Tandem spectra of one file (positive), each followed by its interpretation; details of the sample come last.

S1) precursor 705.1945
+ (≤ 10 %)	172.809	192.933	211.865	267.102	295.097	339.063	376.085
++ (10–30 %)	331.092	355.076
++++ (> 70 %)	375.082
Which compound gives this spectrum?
No annotation. RT = 204 s

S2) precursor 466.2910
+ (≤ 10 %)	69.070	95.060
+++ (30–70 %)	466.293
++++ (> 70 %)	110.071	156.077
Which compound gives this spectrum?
Tentative composition C24H40N3O6+. Likely class: Carboxylic acids and derivatives. RT = 204 s.
Peak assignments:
- 69.070: C5H9+
- 95.060: C5H7N2+
- 110.071: C5H8N3+
- 156.077: C6H10N3O2+
- 466.293: precursor

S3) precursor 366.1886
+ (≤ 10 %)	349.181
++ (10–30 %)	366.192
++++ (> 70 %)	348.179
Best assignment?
Tentative composition C17H29NNaO6+. RT = 205 s.
Peak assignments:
- 348.179: C17H27NNaO5+
- 366.192: precursor

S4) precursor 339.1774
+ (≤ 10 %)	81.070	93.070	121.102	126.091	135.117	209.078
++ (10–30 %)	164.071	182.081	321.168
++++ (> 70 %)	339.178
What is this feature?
Tentative composition C16H28NaO6+. This scan alone may not settle the call. RT = 205 s

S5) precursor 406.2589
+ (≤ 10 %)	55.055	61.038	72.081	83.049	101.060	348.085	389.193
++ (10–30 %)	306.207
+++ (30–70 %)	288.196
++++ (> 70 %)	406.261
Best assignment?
Ion C23H36NO5+, likely [M+H]+ of C23H35NO5; structure open. RT = 205 s.
Peak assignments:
- 55.055: C4H7+
- 72.081: C4H10N+
- 83.049: C5H7O+
- 101.060: C5H9O2+
- 288.196: C18H26NO2+
- 306.207: C18H28NO3+
- 406.261: precursor

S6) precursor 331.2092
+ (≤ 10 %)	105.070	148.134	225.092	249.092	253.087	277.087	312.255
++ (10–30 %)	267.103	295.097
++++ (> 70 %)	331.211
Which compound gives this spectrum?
Small ions: 148.134 C7H18NO2+, 105.070 C8H9+. RT = 206 s

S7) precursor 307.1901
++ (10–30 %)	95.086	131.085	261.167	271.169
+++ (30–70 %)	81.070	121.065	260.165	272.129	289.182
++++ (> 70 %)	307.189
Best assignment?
Tentative composition C18H27O4+. RT = 207 s.
Peak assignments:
- 81.070: C6H9+
- 95.086: C7H11+
- 121.065: C8H9O+
- 131.085: C10H11+
- 271.169: C18H23O2+
- 307.189: precursor

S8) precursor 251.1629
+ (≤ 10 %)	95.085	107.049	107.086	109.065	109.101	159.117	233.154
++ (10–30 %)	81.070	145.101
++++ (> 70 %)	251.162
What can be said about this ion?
Tentative composition C13H24NaO3+. This scan alone may not settle the call. RT = 207 s.
Peak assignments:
- 81.070: C6H9+
- 95.085: C7H11+
- 107.049: C7H7O+
- 107.086: C8H11+
- 109.065: C7H9O+
- 109.101: C8H13+
- 145.101: C11H13+
- 159.117: C12H15+
- 251.162: precursor
Structure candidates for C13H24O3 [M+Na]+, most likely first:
- menthyl lactate, CC1CCC(C(C)C)C(OC(=O)C(C)O)C1 0.23
- CC1CCC(C(C)C)C2(C1)OCC(CO)O2 0.05
- 3-[(2E)-3,7-dimethylocta-2,6-dienoxy]propane-1,2-diol, CC(C)=CCCC(C)=CCOCC(O)CO 0.03
- none of these 0.69

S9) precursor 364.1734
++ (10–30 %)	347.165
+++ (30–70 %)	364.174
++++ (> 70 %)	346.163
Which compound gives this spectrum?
Tentative composition C17H27NNaO6+. This scan alone may not settle the call. RT = 208 s.
Peak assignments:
- 346.163: C17H25NNaO5+
- 364.174: precursor

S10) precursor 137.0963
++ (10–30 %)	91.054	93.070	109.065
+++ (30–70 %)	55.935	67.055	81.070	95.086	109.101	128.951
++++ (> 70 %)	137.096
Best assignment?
Composition C9H13O+; not identified further. RT = 209 s.
Peak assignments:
- 67.055: C5H7+
- 81.070: C6H9+
- 91.054: C7H7+
- 93.070: C7H9+
- 95.086: C7H11+
- 109.065: C7H9O+
- 109.101: C8H13+
- 137.096: precursor

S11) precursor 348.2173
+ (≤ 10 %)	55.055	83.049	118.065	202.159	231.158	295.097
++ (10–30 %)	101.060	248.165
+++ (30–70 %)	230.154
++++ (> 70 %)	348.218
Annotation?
Tentative composition C20H30NO4+. RT = 209 s.
Peak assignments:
- 55.055: C4H7+
- 83.049: C5H7O+
- 101.060: C5H9O2+
- 118.065: C8H8N+
- 202.159: C14H20N+
- 230.154: C15H20NO+
- 248.165: C15H22NO2+
- 348.218: precursor
Structure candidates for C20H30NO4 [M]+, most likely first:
- O=C(O)CCCCCCCC=Cc1cccc[n+]1CCCCC(=O)O (in silico) 0.13
- O=C(O)CCCCCCCC=Cc1ccc[n+](CCCCC(=O)O)c1 (in silico) 0.04
- none of these 0.83

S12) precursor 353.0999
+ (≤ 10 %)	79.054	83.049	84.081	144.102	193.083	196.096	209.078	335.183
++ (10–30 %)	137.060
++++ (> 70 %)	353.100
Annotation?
Small ions: 137.060 C8H9O2+, 84.081 C5H10N+, 83.049 C5H7O+, 79.054 C6H7+. RT = 210 s

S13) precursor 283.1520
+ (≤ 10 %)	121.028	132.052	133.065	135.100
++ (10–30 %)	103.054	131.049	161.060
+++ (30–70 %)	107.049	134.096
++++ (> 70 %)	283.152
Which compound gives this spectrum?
Small ions: 134.096 C9H12N+, 121.028 C7H5O2+, 103.054 C8H7+. RT = 210 s

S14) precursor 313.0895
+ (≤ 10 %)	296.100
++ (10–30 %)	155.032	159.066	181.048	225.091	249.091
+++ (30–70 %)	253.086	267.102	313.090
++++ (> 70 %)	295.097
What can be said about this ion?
Ion C12H18NaO8+, likely [M+Na]+ of C12H18O8; structure open. Some main peaks are unassigned, so the spectrum may be mixed. RT = 210 s

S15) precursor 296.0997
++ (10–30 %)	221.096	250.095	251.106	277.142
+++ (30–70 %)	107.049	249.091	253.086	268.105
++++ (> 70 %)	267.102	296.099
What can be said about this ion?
Composition C18H15O4+; not identified further. The selected precursor is its M+1 isotope peak. RT = 211 s

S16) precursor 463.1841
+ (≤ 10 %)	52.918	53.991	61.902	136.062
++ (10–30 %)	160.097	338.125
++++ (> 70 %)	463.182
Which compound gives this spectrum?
[M+Na]+ of C24H28N2O6, probably Diferuloyl putrescine, COc1cc(C=CC(=O)NCCCCNC(=O)C=Cc2ccc(O)c(OC)c2)ccc1O. Likely class: Cinnamic acids and derivatives. This ion alone may not settle the call. RT = 211 s.
Peak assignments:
- 136.062: C7H8N2O+•
- 160.097: C7H14NO3+
- 338.125: C17H19N2NaO4+•
- 463.182: precursor

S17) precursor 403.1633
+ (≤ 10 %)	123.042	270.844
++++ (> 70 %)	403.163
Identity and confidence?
Tentative composition C22H24N2NaO4+. This scan alone may not settle the call. RT = 213 s.
Peak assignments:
- 123.042: C5H8NaO2+
- 403.163: precursor

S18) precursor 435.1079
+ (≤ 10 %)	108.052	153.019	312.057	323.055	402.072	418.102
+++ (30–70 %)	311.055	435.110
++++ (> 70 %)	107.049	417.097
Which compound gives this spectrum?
Ion C24H19O8+, likely [M+H]+ of C24H18O8; structure open. RT = 213 s.
Peak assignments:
- 107.049: C7H7O+
- 153.019: C7H5O4+
- 311.055: C17H11O6+
- 323.055: C18H11O6+
- 417.097: C24H17O7+
- 435.110: precursor

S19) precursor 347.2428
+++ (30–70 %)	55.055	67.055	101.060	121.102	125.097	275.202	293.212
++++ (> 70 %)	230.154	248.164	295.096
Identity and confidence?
Tentative composition C18H35O6+. RT = 214 s.
Peak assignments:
- 55.055: C4H7+
- 67.055: C5H7+
- 101.060: C5H9O2+
- 121.102: C9H13+
- 125.097: C8H13O+
- 275.202: C18H27O2+
- 293.212: C18H29O3+

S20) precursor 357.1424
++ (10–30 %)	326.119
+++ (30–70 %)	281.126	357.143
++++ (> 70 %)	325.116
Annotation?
Ion C17H22N2NaO5+, likely [M+Na]+ of C17H22N2O5; structure open. Likely class: Carboxylic acids and derivatives. RT = 215 s.
Peak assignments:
- 281.126: C15H18N2NaO2+
- 325.116: C16H18N2NaO4+
- 357.143: precursor

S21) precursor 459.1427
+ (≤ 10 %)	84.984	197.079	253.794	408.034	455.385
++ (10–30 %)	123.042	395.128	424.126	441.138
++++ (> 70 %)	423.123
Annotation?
Tentative composition C27H23O7+. This ion alone may not settle the call. RT = 216 s.
Peak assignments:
- 395.128: C26H19O4+
- 423.123: C27H19O5+

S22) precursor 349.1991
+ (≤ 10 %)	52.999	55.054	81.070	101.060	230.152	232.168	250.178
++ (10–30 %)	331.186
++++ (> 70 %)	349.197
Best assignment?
Ion C18H30NaO5+, likely [M+Na]+ of C18H30O5; structure open. This ion alone may not settle the call. RT = 218 s.
Peak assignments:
- 52.999: CH2NaO+
- 55.054: C4H7+
- 81.070: C6H9+
- 101.060: C5H9O2+
- 349.197: precursor

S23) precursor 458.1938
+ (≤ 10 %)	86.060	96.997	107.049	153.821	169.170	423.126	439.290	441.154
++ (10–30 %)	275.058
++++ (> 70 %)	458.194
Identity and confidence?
Small ions: 169.170 C10H21N2+, 107.049 C7H7O+, 86.060 C4H8NO+. RT = 220 s

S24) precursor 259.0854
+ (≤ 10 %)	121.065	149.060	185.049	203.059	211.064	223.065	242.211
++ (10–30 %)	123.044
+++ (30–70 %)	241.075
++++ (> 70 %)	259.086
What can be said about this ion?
Likely metal adduct ion. RT = 221 s

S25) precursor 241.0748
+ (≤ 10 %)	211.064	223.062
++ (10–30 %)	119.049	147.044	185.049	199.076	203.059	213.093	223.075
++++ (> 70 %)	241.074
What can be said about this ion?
Neutral losses: CH2O to 211.064. RT = 222 s

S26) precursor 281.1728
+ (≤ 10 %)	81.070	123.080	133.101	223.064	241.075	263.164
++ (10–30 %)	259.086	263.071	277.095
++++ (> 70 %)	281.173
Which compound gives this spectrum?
Small ions: 133.101 C10H13+, 123.080 C8H11O+, 81.070 C6H9+. RT = 223 s

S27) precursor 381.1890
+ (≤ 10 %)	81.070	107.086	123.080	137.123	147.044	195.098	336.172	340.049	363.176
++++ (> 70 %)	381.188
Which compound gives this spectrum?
Tentative composition C18H30NaO7+. This scan alone may not settle the call. RT = 225 s

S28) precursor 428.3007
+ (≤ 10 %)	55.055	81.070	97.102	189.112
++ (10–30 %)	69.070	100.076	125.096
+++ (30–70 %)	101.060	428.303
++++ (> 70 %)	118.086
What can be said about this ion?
Tentative composition C23H42NO6+. This scan alone may not settle the call. RT = 226 s.
Peak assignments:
- 55.055: C4H7+
- 69.070: C5H9+
- 81.070: C6H9+
- 97.102: C7H13+
- 100.076: C5H10NO+
- 101.060: C5H9O2+
- 118.086: C5H12NO2+
- 125.096: C8H13O+
- 189.112: C9H17O4+
- 428.303: precursor

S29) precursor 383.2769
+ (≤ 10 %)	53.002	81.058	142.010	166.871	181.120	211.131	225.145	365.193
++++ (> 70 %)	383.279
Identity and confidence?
Tentative composition C20H40NaO5+. This scan alone may not settle the call. RT = 226 s

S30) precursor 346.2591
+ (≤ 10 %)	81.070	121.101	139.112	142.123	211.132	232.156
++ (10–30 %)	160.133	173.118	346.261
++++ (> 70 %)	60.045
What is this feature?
Tentative composition C18H36NO5+. This scan alone may not settle the call. RT = 228 s.
Peak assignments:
- 60.045: C2H6NO+
- 81.070: C6H9+
- 121.101: C9H13+
- 139.112: C9H15O+
- 142.123: C8H16NO+
- 160.133: C8H18NO2+
- 173.118: C9H17O3+
- 346.261: precursor

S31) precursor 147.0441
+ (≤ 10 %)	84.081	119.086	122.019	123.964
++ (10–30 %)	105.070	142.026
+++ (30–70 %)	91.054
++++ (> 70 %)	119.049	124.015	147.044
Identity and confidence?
Composition C9H7O2+; not identified further. RT = 228 s.
Peak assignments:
- 91.054: C7H7+
- 119.049: C8H7O+
- 147.044: precursor

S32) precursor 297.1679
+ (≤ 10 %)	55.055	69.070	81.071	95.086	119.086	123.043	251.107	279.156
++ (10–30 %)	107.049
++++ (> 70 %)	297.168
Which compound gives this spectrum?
Tentative composition C14H26NaO5+. The call may need more than this one scan. RT = 229 s.
Peak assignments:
- 55.055: C4H7+
- 69.070: C5H9+
- 81.071: C6H9+
- 95.086: C7H11+
- 107.049: C7H7O+
- 119.086: C9H11+
- 123.043: C5H8NaO2+
- 297.168: precursor

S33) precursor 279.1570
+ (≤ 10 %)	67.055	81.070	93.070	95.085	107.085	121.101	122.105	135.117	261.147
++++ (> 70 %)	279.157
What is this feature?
Tentative composition C14H24NaO4+. RT = 229 s.
Peak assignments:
- 67.055: C5H7+
- 81.070: C6H9+
- 93.070: C7H9+
- 95.085: C7H11+
- 107.085: C8H11+
- 121.101: C9H13+
- 135.117: C10H15+
- 261.147: C14H22NaO3+
- 279.157: precursor

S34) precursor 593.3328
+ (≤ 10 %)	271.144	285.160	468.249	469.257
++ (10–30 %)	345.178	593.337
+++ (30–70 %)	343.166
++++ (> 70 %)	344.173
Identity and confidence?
Ion C33H45N4O6+, likely [M+H]+ of C33H44N4O6; structure open. Likely class: Tetrapyrroles and derivatives. RT = 229 s.
Peak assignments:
- 271.144: C16H19N2O2+
- 285.160: C17H21N2O2+
- 343.166: C19H23N2O4+
- 344.173: C19H24N2O4+•
- 468.249: C26H34N3O5+
- 593.337: precursor
Structure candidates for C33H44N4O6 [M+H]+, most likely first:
- CCC1=C(C)C(Cc2[nH]c(C=C3N=C(CC4NC(=O)C(C)C4CC)C(C)=C3CCC(=O)O)c(CCC(=O)O)c2C)NC1=O (in silico) 0.16
- none of these 0.84

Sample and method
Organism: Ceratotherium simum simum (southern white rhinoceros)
Acquired on: Q Exactive
Preparation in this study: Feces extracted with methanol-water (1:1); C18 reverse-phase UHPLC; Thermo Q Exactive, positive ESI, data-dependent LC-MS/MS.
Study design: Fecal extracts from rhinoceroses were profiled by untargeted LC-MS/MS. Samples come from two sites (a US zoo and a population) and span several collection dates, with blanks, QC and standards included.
Health: healthy
Extract: methanol-water (1:1)
Sex: female
Setting: zoo
Latitude and longitude as deposited: 32.88 N, 117.23 W
Method: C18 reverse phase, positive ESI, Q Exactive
Material: feces
Project: SD Zoo - Rhino fecal samples 2019
Tags: Rhino, fecal
